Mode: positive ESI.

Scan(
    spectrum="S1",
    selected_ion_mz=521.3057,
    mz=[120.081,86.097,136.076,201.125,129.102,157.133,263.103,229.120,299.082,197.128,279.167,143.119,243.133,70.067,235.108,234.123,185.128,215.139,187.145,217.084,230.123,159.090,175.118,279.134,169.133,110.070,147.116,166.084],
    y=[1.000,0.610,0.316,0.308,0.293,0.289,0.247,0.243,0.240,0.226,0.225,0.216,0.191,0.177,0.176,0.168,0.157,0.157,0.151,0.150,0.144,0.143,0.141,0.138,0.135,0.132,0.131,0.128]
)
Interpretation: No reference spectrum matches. Formula: undetermined. Small ions: 157.133 C8H17N2O+, 136.076 C8H10NO+, 129.102 C6H13N2O+, 120.081 C8H10N+. Possible markers: 136.076 (tyrosine immonium), 120.081 (phenylalanine immonium). It comes off at 211 s.

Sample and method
Species: Mus musculus
Acquired on: maXis
Preparation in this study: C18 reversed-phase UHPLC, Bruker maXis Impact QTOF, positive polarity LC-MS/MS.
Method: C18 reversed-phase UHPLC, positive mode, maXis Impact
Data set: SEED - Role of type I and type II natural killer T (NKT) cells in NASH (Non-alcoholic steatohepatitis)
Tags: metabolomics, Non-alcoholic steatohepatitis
